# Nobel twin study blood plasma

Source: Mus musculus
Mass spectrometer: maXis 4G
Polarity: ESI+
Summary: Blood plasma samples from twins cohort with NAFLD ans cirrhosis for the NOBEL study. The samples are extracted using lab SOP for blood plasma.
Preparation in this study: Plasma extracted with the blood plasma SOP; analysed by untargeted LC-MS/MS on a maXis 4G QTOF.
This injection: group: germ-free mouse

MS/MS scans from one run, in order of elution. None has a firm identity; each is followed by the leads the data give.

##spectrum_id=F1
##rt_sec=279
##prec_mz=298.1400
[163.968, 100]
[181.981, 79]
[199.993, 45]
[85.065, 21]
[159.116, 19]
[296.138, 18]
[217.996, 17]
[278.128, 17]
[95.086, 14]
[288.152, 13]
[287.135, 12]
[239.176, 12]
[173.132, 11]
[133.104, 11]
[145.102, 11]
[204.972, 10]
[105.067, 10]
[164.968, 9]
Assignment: By mass alone: 145.102 C11H13+, 95.086 C7H11+.

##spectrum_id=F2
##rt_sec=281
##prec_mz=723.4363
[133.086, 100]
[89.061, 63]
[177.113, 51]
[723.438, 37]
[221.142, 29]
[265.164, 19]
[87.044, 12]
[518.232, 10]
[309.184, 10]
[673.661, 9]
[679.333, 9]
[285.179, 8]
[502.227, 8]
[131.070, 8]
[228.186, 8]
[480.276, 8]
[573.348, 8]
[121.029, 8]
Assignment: [M+H]+ of C32H66O17; best candidate, uncertain: HO-PEG16-OH, OCCOCCOCCOCCOCCOCCOCCOCCOCCOCCOCCOCCOCCOCCOCCOCCO. Likely class: Organooxygen compounds. This scan alone may not settle the call.
Structure candidates for C32H66O17 [M+H]+, most likely first: HO-PEG16-OH, OCCOCCOCCOCCOCCOCCOCCOCCOCCOCCOCCOCCOCCOCCOCCOCCO 0.65; other 0.35

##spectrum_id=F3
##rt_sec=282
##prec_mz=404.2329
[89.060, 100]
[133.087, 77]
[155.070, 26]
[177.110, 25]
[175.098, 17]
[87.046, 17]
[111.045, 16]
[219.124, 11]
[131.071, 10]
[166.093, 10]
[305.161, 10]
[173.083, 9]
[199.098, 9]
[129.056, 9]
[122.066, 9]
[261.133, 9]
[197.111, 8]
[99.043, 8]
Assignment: By mass alone: 129.056 C6H9O3+, 111.045 C6H7O2+, 89.060 C4H9O2+.
